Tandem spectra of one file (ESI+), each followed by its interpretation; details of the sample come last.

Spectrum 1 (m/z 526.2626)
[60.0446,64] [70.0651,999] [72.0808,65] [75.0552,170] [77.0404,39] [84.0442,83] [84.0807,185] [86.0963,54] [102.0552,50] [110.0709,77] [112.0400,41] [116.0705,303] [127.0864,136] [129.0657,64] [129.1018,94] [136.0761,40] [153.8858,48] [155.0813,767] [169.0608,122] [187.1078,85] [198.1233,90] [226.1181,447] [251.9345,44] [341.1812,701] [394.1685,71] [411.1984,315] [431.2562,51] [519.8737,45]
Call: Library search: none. No confident formula. Low-mass fragments fit 169.0608 C7H9N2O3+, 155.0813 C7H11N2O2+, 127.0864 C6H11N2O+, 116.0705 C5H10NO2+, 84.0807 C5H10N+, 84.0442 C4H6NO+, 75.0552 C2H7N2O+, 70.0651 C4H8N+. Often a marker: 84.0807 (lysine or pipecolate immonium), 70.0651 (proline immonium); isomers are possible. It comes off at 3.0 min.

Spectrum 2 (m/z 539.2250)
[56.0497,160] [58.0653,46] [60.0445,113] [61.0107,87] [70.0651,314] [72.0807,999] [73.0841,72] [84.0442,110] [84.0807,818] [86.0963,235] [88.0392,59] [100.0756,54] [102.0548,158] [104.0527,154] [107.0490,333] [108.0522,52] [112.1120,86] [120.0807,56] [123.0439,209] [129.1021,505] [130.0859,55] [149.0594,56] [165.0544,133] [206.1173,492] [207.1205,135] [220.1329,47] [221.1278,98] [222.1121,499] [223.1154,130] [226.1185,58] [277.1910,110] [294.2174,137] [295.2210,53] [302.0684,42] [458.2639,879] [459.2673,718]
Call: C25H36N3O8S+; most likely C25H35N3O8S as [M+H]+. No structure assigned. What was isolated is the M+1 isotope of that ion. Estimated probability 0.85. It comes off at 3.8 min.

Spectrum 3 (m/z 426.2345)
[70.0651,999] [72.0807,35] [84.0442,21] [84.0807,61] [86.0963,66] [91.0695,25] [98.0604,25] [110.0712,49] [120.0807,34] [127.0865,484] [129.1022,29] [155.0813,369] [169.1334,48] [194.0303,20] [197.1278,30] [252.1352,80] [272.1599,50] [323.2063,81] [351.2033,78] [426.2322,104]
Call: Main product ions: 351.2033 C17H27N4O4+, 323.2063 C16H27N4O3+, 155.0813 C7H11N2O2+, 127.0865 C6H11N2O+, 86.0963 C5H12N+, 70.0651 C4H8N+. Tentative composition C19H32N5O6+. Estimated probability 0.67. It comes off at 3.2 min.
Ranked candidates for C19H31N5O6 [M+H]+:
- CC(C)C(NC(=O)C1CCCN1C(=O)C1CCCN1C(=O)CN)C(=O)NCC(=O)O (in silico) (0.19)
- none of these (0.81)

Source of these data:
Organism or sample type: Mus musculus
Mass spectrometer: Q Exactive
Preparation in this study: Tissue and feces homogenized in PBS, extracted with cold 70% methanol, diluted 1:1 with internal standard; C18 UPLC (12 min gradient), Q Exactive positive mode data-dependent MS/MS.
Material: cecum
Genotype: Baat knockout
Extract: 70% methanol
Title: BAAT knockout mouse metabolome
